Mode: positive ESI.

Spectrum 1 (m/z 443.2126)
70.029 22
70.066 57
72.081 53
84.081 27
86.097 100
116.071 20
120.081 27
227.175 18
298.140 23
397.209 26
Mass differences fit CH2O2 to 397.209. Low-mass fragments fit 120.081 C8H10N+, 116.071 C5H10NO2+, 86.097 C5H12N+, 84.081 C5H10N+, 72.081 C4H10N+, 70.066 C4H8N+, 70.029 C3H4NO+. Ranked ion formulas (unconfirmed): C19H31N4O8+ 0.49. Eluted at 184 s.

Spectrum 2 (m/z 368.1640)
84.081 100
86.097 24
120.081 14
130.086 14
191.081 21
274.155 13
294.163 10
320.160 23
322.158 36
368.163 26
Low-mass fragments fit 130.086 C6H12NO2+, 120.081 C8H10N+, 86.097 C5H12N+, 84.081 C5H10N+. Ranked ion formulas (unconfirmed): C17H26N3O4S+ 0.40. Eluted at 169 s.

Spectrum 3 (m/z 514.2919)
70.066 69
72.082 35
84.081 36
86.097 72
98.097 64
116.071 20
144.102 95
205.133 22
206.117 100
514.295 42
Low-mass fragments fit 144.102 C7H14NO2+, 116.071 C5H10NO2+, 98.097 C6H12N+, 86.097 C5H12N+, 84.081 C5H10N+, 72.082 C4H10N+, 70.066 C4H8N+. Eluted at 173 s.

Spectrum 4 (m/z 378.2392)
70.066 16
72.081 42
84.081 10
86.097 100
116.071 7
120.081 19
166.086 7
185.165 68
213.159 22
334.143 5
[M+H]+ of C20H31N3O4; a weak lead is Leu-Val-Phe, CC(C)CC(N)C(=O)NC(C(=O)NC(Cc1ccccc1)C(=O)O)C(C)C or something close to it. Class: Polypeptides. Eluted at 183 s.
Chance of each structure for C20H31N3O4 [M+H]+: Leu-Val-Phe, CC(C)CC(N)C(=O)NC(C(=O)NC(Cc1ccccc1)C(=O)O)C(C)C (18%); Ile-Val-Phe, CCC(C)C(N)C(=O)NC(C(=O)NC(Cc1ccccc1)C(=O)O)C(C)C (9%); Val-Ile-Phe, CCC(C)C(NC(=O)C(N)C(C)C)C(=O)NC(Cc1ccccc1)C(=O)O (3%); not listed (70%)
Peak assignments: 213.159 C11H21N2O2+; 185.165 C10H21N2O+; 166.086 C9H12NO2+; 120.081 C8H10N+; 116.071 C5H10NO2+; 86.097 C5H12N+; 84.081 C5H10N+; 72.081 C4H10N+; 70.066 C4H8N+

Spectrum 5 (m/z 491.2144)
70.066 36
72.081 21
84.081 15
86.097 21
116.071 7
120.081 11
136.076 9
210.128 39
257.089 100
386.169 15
Low-mass fragments fit 120.081 C8H10N+, 116.071 C5H10NO2+, 86.097 C5H12N+, 84.081 C5H10N+, 72.081 C4H10N+, 70.066 C4H8N+. Eluted at 172 s.

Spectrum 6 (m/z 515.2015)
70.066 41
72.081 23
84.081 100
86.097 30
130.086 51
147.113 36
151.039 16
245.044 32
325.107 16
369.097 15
Low-mass fragments fit 147.113 C6H15N2O2+, 130.086 C6H12NO2+, 86.097 C5H12N+, 84.081 C5H10N+, 72.081 C4H10N+, 70.066 C4H8N+. Eluted at 160 s.

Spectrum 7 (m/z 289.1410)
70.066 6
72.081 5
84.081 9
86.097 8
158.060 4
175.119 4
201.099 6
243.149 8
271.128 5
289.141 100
Low-mass fragments fit 86.097 C5H12N+, 84.081 C5H10N+, 72.081 C4H10N+, 70.066 C4H8N+. Eluted at 180 s.

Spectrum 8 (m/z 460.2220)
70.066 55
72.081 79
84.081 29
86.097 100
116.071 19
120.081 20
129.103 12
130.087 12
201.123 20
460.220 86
Ion formula probably C25H31N3NaO4+. This scan alone may not settle the call. Eluted at 182 s.
Chance of each structure for C25H31N3O4 [M+Na]+: Dicoumaroyl Spermidine, O=C(C=Cc1ccc(O)cc1)NCCCCNCCCNC(=O)C=Cc1ccc(O)cc1 (8%); O=C1CC(c2ccc(O)cc2)NCCCN(C(=O)C=Cc2ccc(O)cc2)CCCCN1 (7%); Lunarine, O=C1CCC23C=CC(=O)NCCCCNCCCNC(=O)C=Cc4ccc(c2c4)OC3C1 (4%); not listed (81%)
Peak assignments: 460.220 precursor; 201.123 C9H17N2O3+; 130.087 C6H12NO2+; 129.103 C6H13N2O+; 120.081 C8H10N+; 116.071 C5H10NO2+; 86.097 C5H12N+; 84.081 C5H10N+; 72.081 C4H10N+; 70.066 C4H8N+

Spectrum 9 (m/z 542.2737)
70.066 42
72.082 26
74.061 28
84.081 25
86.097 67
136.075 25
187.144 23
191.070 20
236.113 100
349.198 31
Low-mass fragments fit 86.097 C5H12N+, 84.081 C5H10N+, 74.061 C3H8NO+, 72.082 C4H10N+, 70.066 C4H8N+. Eluted at 168 s.

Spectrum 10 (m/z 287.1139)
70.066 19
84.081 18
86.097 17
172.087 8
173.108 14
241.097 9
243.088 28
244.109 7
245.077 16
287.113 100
[M+H]+ of C14H14N4O3, probably 10-(2-hydroxyethyl)-7,8-dimethylbenzo[g]pteridine-2,4-dione, Cc1cc2nc3c(=O)[nH]c(=O)nc-3n(CCO)c2cc1C. Eluted at 163 s.
Chance of each structure for C14H14N4O3 [M+H]+: 10-(2-hydroxyethyl)-7,8-dimethylbenzo[g]pteridine-2,4-dione, Cc1cc2nc3c(=O)[nH]c(=O)nc-3n(CCO)c2cc1C (71%); not listed (29%)
Peak assignments: 287.113 precursor; 244.109 C13H14N3O2+ (HNCO lost); 243.088 C12H11N4O2+ (C2H4O lost); 173.108 C11H13N2+; 172.087 C10H10N3+; 84.081 C5H10N+; 70.066 C4H8N+

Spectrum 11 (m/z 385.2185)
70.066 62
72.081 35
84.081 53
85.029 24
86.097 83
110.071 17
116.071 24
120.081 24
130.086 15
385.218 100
Low-mass fragments fit 130.086 C6H12NO2+, 120.081 C8H10N+, 116.071 C5H10NO2+, 110.071 C5H8N3+, 86.097 C5H12N+, 85.029 C4H5O2+, 84.081 C5H10N+, 72.081 C4H10N+, 70.066 C4H8N+. Ranked ion formulas (unconfirmed): C16H29N6O5+ 0.17. Eluted at 167 s.

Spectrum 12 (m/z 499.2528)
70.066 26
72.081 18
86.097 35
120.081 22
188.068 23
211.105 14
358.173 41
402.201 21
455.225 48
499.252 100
C24H36N4NaO6+; most likely C24H36N4O6 as [M+Na]+. No structure assigned. Eluted at 186 s.
Chance of each structure for C24H36N4O6 [M+Na]+: CCC(C)C(N)C(=O)NC(C(=O)NC(Cc1ccccc1)C(=O)N1CCCC1C(=O)O)C(C)O (in silico) (10%); CCC(C)C(NC(=O)C(N)C(C)O)C(=O)NC(Cc1ccccc1)C(=O)N1CCCC1C(=O)O (in silico) (4%); not listed (86%)
Peak assignments: 499.252 precursor; 358.173 C17H25N3NaO4+; 211.105 C8H16N2NaO3+; 188.068 C9H11NNaO2+; 120.081 C8H10N+; 86.097 C5H12N+; 72.081 C4H10N+; 70.066 C4H8N+

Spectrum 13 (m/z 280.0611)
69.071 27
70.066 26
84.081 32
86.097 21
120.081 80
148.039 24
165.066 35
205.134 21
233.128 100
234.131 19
Low-mass fragments fit 86.097 C5H12N+, 84.081 C5H10N+, 70.066 C4H8N+, 69.071 C5H9+. Eluted at 178 s.

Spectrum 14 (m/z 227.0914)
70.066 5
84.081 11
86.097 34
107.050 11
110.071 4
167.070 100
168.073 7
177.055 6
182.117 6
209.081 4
Mass differences fit C2H4O2 to 167.070. Low-mass fragments fit 107.050 C7H7O+, 84.081 C5H10N+, 70.066 C4H8N+. Eluted at 166 s.

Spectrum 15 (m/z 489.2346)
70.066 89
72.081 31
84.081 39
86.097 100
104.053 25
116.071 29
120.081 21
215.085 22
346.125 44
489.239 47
Low-mass fragments fit 120.081 C8H10N+, 116.071 C5H10NO2+, 86.097 C5H12N+, 84.081 C5H10N+, 72.081 C4H10N+, 70.066 C4H8N+. Eluted at 169 s.

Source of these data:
Organism: Rattus norvegicus
Instrument: Q Exactive
Sample metadata: latitude and longitude as deposited: 42.06 N, 87.67 W; treatment: prebiotic diet (GOS and polydextrose); extract: methanol-water methanol-water (1:1); strain: Sprague Dawley; time: time point 1; material: feces; method: C18 reverse phase, positive mode, Q Exactive
Dataset: ONR Primary - Stool and Plasma
